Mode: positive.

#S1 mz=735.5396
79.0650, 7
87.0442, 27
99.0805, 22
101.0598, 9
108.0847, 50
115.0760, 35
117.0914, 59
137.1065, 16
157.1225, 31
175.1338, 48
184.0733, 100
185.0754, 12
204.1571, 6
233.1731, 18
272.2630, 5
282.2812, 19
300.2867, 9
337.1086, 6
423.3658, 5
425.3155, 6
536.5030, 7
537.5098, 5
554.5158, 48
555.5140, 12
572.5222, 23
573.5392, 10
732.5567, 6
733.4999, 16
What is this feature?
Best ion formula, uncertain: C42H76N2O6P+. A better scan would help confirm this. Confidence 0.77. RT 9.5 min.
Peak formulas, by exact mass: 87.0442 C4H7O2+ | 99.0805 C6H11O+ | 101.0598 C5H9O2+ | 115.0760 C6H11O2+ | 117.0914 C6H13O2+ | 137.1065 C8H13N2+ | 157.1225 C9H17O2+ | 175.1338 C9H19O3+ | 184.0733 C5H15NO4P+ | 282.2812 C18H36NO+ | 536.5030 C34H66NO3+ | 555.5140 C38H67O2+

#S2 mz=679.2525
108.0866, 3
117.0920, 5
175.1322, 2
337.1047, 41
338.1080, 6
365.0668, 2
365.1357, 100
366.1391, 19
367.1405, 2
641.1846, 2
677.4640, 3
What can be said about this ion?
Ranked ion formulas (unconfirmed): C40H39O10+, score 0.13. RT 9.0 min.

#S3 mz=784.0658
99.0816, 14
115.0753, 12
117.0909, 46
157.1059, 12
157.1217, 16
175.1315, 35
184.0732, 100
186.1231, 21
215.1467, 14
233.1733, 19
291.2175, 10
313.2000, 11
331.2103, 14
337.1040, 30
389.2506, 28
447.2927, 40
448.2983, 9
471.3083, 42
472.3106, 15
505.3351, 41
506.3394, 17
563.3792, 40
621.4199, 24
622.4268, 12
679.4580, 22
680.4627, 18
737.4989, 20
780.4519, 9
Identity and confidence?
Fragments with one fitting formula: 99.0816 C6H11O+. RT 9.6 min.

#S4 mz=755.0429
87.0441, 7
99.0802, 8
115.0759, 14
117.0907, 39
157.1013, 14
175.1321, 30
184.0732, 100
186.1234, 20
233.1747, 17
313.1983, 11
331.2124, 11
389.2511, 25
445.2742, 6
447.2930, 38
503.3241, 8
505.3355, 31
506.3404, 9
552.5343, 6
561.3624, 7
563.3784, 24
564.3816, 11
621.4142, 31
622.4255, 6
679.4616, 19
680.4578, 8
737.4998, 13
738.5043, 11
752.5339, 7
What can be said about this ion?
Fragments with one fitting formula: 157.1013 C12H13+, 115.0759 C6H11O2+, 87.0441 C4H7O2+. RT 9.5 min.

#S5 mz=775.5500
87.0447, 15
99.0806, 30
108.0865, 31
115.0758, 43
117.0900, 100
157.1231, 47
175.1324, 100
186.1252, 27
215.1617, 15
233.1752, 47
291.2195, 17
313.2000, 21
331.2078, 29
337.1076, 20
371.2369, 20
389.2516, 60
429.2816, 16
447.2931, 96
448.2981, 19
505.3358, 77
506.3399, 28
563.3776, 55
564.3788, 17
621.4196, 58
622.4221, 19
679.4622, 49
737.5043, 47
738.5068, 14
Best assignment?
Fragments with one fitting formula: 157.1231 C9H17O2+, 87.0447 C4H7O2+. RT 9.6 min.

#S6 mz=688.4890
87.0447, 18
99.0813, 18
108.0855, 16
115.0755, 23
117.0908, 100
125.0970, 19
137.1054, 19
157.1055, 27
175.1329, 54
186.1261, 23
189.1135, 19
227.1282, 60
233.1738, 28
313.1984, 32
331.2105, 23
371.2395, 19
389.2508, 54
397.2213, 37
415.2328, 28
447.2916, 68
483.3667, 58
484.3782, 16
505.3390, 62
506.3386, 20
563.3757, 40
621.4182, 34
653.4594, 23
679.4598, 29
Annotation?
Fragments with one fitting formula: 125.0970 C8H13O+, 99.0813 C6H11O+, 87.0447 C4H7O2+. RT 9.0 min.

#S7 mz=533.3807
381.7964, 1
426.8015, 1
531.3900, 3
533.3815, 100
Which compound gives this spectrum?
Best ion formula, uncertain: C30H54NaO6+. Another ion of the same compound would help confirm this. RT 9.5 min.

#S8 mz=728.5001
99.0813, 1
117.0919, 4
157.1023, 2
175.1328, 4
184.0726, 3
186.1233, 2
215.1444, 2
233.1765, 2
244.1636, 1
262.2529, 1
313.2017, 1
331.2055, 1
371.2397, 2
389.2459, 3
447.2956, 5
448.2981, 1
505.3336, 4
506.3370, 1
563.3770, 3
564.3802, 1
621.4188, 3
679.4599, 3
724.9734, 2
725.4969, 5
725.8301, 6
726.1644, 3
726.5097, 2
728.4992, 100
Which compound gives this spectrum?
Fragments with one fitting formula: 157.1023 C12H13+, 117.0919 C6H13O2+, 99.0813 C6H11O+. RT 9.2 min.

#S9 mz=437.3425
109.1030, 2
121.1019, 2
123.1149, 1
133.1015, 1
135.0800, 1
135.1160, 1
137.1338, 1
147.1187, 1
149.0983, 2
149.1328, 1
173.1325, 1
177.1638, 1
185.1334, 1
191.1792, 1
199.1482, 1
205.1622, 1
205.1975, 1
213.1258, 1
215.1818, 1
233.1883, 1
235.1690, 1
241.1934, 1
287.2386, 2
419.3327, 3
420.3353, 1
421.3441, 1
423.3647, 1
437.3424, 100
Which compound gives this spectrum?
The ion is C30H45O2+. A better scan would help confirm this. Confidence 0.98. RT 8.9 min.
Peak formulas, by exact mass: 121.1019 C9H13+ | 133.1015 C10H13+ | 135.0800 C9H11O+ | 135.1160 C10H15+ | 149.1328 C11H17+ | 173.1325 C13H17+ | 177.1638 C13H21+ | 185.1334 C14H17+ | 191.1792 C14H23+ | 199.1482 C15H19+ | 213.1258 C15H17O+ | 233.1883 C16H25O+ | 235.1690 C15H23O2+ | 241.1934 C18H25+ | 287.2386 C20H31O+ | 419.3327 C30H43O+ (H2O lost) | 437.3424 C30H45O2+ (precursor)
Chance of each structure for C30H44O2 [M+H]+: CC1CCC2(C)CCC3(C)C(=CC(=O)C4C5(C)C=CC(=O)C(C)(C)C5CCC43C)C2C1C (in silico), p=0.05 | CC1(C)CCC2(C)CCC3(C)C(=CC(=O)C4C5(C)C=CC(=O)C(C)(C)C5CCC43C)C2C1 (in silico), p=0.05 | other, p=0.90

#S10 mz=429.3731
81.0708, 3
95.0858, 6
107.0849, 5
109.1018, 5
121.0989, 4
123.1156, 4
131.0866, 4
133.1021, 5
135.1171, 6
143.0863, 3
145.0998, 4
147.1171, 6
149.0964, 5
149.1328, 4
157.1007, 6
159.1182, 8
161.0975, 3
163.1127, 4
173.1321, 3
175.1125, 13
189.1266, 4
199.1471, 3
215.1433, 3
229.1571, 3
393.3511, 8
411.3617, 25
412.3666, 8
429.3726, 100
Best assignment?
[M+H]+ of C29H48O2; a weak lead is CCC(CCC(C)C1CCC2C3C(=O)C=C4CC(O)CCC4(C)C3CCC12C)C(C)C or something close to it. Likely class: Steroids and steroid derivatives. Confidence 0.50. RT 9.4 min.
Peak formulas, by exact mass: 81.0708 C6H9+ | 95.0858 C7H11+ | 107.0849 C8H11+ | 109.1018 C8H13+ | 123.1156 C9H15+ | 131.0866 C10H11+ | 133.1021 C10H13+ | 135.1171 C10H15+ | 143.0863 C11H11+ | 147.1171 C11H15+ | 149.0964 C10H13O+ | 149.1328 C11H17+ | 157.1007 C12H13+ | 163.1127 C11H15O+ | 173.1321 C13H17+ | 175.1125 C12H15O+ | 189.1266 C13H17O+ | 199.1471 C15H19+ | 215.1433 C15H19O+ | 229.1571 C16H21O+ | 393.3511 C29H45+ (2 H2O lost) | 411.3617 C29H47O+ (H2O lost) | 429.3726 C29H49O2+ (precursor)
Chance of each structure for C29H48O2 [M+H]+: CCC(CCC(C)C1CCC2C3C(=O)C=C4CC(O)CCC4(C)C3CCC12C)C(C)C, p=0.24 | 6alpha-hydroxystigmast-4-en-3-one, CCC(CCC(C)C1CCC2C3CC(O)C4=CC(=O)CCC4(C)C3CCC12C)C(C)C, p=0.10 | CCC(CCC(C)C1CCC2C3C(C=O)=C4CC(O)CCC4(C)C3CCC12C)C(C)C, p=0.05 | other, p=0.61

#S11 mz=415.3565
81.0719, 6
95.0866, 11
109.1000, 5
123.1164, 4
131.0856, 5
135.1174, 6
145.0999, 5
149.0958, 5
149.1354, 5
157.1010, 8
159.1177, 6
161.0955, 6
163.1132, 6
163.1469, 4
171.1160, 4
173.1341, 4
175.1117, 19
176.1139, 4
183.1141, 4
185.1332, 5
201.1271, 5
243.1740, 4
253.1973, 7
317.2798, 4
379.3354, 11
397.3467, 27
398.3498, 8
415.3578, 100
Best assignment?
C28H47O2+; most likely C28H46O2 as [M+H]+. No structure assigned. A better scan would help confirm this. Confidence 0.77. RT 9.2 min.
Peak formulas, by exact mass: 95.0866 C7H11+ | 109.1000 C8H13+ | 123.1164 C9H15+ | 131.0856 C10H11+ | 135.1174 C10H15+ | 149.0958 C10H13O+ | 157.1010 C12H13+ | 159.1177 C12H15+ | 161.0955 C11H13O+ | 163.1469 C12H19+ | 171.1160 C13H15+ | 175.1117 C12H15O+ | 185.1332 C14H17+ | 201.1271 C14H17O+ | 243.1740 C17H23O+ | 379.3354 C28H43+ (2 H2O lost) | 397.3467 C28H45O+ (H2O lost) | 415.3578 C28H47O2+ (precursor)
Chance of each structure for C28H46O2 [M+H]+: CC(C)C(C)CCC(C)C1CCC2C3C(C=O)=C4CC(O)CCC4(C)C3CCC12C, p=0.16 | CCC(CCCC1CCC2C3C(=O)C=C4CC(O)CCC4(C)C3CCC12C)C(C)C, p=0.09 | CC(CCCC(C)(C)C)C1CCC2C3C(=O)C=C4CC(O)CCC4(C)C3CCC12C, p=0.07 | 7-Ketocampesterol, CC(C)C(C)CCC(C)C1CCC2C3C(=O)C=C4CC(O)CCC4(C)C3CCC12C, p=0.06 | C=C1C(O)CC(=CC=C2CCCC3(C)C2CCC3C(C)CCCC(C)(C)C)CC1O, p=0.04 | other, p=0.58

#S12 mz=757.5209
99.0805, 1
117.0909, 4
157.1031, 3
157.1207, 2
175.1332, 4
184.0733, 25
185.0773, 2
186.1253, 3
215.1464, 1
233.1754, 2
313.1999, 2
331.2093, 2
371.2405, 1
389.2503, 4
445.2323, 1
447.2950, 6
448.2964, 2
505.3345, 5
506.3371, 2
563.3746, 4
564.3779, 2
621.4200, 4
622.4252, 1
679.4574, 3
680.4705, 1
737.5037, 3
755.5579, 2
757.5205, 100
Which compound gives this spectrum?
Best ion formula, uncertain: C42H75N2NaO6P+. Another ion of the same compound would help confirm this. Confidence 0.75. RT 9.4 min.
Peak formulas, by exact mass: 99.0805 C6H11O+ | 117.0909 C6H13O2+ | 175.1332 C9H19O3+ | 186.1253 C11H17NNa+ | 389.2503 C27H33O2+ | 505.3345 C23H51N2NaO6P+ | 757.5205 C42H75N2NaO6P+ (precursor)

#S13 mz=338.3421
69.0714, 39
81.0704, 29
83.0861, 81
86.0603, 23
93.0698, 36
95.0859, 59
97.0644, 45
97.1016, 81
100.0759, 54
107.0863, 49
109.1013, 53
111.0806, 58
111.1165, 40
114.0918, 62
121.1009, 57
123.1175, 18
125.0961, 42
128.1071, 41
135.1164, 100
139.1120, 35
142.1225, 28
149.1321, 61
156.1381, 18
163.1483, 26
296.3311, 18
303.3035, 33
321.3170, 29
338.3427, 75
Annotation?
C22H44NO+; most likely C22H43NO as [M+H]+. No structure assigned. Confidence 0.97. RT 9.2 min.
Peak formulas, by exact mass: 81.0704 C6H9+ | 83.0861 C6H11+ | 86.0603 C4H8NO+ | 93.0698 C7H9+ | 95.0859 C7H11+ | 97.0644 C6H9O+ | 97.1016 C7H13+ | 100.0759 C5H10NO+ | 107.0863 C8H11+ | 109.1013 C8H13+ | 111.0806 C7H11O+ | 111.1165 C8H15+ | 114.0918 C6H12NO+ | 121.1009 C9H13+ | 123.1175 C9H15+ | 125.0961 C8H13O+ | 128.1071 C7H14NO+ | 135.1164 C10H15+ | 139.1120 C9H15O+ | 142.1225 C8H16NO+ | 149.1321 C11H17+ | 156.1381 C9H18NO+ | 163.1483 C12H19+ | 296.3311 C20H42N+ (C2H2O lost) | 303.3035 C22H39+ (H2O + NH3 lost) | 321.3170 C22H41O+ (NH3 lost) | 338.3427 C22H44NO+ (precursor)

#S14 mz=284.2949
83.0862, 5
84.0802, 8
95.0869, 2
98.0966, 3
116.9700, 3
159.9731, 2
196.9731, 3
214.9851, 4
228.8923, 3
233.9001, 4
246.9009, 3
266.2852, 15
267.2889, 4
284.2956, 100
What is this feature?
C18H38NO+; most likely C18H37NO as [M+H]+. No structure assigned. Confidence 0.87. RT 9.3 min.
Peak formulas, by exact mass: 83.0862 C6H11+ | 84.0802 C5H10N+ | 98.0966 C6H12N+ | 266.2852 C18H36N+ (H2O lost) | 284.2956 C18H38NO+ (precursor)

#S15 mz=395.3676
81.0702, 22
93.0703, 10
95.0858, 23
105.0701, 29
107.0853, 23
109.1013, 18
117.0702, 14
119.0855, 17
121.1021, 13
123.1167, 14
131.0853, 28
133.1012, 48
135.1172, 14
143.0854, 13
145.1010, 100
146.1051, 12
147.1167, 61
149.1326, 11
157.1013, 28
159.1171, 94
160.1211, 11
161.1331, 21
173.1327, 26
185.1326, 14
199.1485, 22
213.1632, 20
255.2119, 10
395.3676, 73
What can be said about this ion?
Best ion formula, uncertain: C29H47+. Likely class: Steroids and steroid derivatives. Confidence 0.88. RT 9.3 min.
Peak formulas, by exact mass: 81.0702 C6H9+ | 93.0703 C7H9+ | 95.0858 C7H11+ | 105.0701 C8H9+ | 107.0853 C8H11+ | 109.1013 C8H13+ | 117.0702 C9H9+ | 119.0855 C9H11+ | 121.1021 C9H13+ | 123.1167 C9H15+ | 131.0853 C10H11+ | 133.1012 C10H13+ | 135.1172 C10H15+ | 143.0854 C11H11+ | 145.1010 C11H13+ | 147.1167 C11H15+ | 149.1326 C11H17+ | 157.1013 C12H13+ | 159.1171 C12H15+ | 161.1331 C12H17+ | 173.1327 C13H17+ | 185.1326 C14H17+ | 199.1485 C15H19+ | 213.1632 C16H21+ | 255.2119 C19H27+ | 395.3676 C29H47+ (precursor)
Chance of each structure: Ikshusterol, CCC(CCC(C)C1CCC2C3C(O)C=C4CC(O)CCC4(C)C3CCC12C)C(C)C as [M+H-2H2O]+, p=0.19 | Stigmast-4-ene-3,6-diol, CCC(CCC(C)C1CCC2C3CC(O)C4=CC(O)CCC4(C)C3CCC12C)C(C)C as [M+H-2H2O]+, p=0.04 | CCC(CCC(C)C1CCC2C3C=CC4=CC=CCC4(C)C3CCC12C)C(C)C as [M+H]+, p=0.04 | other, p=0.73

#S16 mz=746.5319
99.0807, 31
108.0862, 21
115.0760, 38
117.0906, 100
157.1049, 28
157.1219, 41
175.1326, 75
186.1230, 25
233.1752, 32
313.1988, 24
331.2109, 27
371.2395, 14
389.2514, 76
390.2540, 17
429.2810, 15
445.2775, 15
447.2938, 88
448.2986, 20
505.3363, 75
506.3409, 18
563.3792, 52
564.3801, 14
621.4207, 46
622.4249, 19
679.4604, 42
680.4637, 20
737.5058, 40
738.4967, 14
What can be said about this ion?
Fragments with one fitting formula: 115.0760 C6H11O2+. RT 9.4 min.

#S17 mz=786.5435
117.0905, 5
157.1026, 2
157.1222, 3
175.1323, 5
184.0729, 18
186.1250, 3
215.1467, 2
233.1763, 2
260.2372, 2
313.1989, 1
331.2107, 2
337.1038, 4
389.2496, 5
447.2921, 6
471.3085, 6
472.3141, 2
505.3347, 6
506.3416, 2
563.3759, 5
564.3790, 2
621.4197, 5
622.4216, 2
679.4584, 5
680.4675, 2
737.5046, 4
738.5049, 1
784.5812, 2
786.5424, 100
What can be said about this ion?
Best ion formula, uncertain: C44H78NNaO7P+. Another ion of the same compound would help confirm this. Confidence 0.76. RT 9.6 min.
Peak formulas, by exact mass: 117.0905 C6H13O2+ | 157.1222 C9H17O2+ | 175.1323 C9H19O3+ | 186.1250 C11H17NNa+ | 233.1763 C12H25O4+ | 260.2372 C18H30N+ | 621.4197 C35H60NO6P+• | 786.5424 C44H78NNaO7P+ (precursor)

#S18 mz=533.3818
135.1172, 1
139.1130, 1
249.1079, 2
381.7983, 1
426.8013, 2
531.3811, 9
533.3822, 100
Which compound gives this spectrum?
Best ion formula, uncertain: C30H54NaO6+. Another ion of the same compound would help confirm this. RT 9.5 min.

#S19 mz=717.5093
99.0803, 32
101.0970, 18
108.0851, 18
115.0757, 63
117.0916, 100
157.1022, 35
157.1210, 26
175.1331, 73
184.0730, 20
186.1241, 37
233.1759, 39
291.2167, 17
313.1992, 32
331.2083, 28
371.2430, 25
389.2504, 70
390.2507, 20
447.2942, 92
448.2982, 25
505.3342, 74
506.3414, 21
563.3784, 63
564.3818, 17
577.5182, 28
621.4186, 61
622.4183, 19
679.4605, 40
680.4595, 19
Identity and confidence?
Fragments with one fitting formula: 157.1022 C12H13+, 117.0916 C6H13O2+, 101.0970 C6H13O+. RT 9.3 min.

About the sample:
Source: Homo sapiens
MS platform: maXis
Preparation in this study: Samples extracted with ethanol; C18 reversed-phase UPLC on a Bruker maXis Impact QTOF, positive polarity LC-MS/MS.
Material: feces
Clinical group: healthy late preterm infant
Method: C18 RP-UPLC maXis Impact positive mode
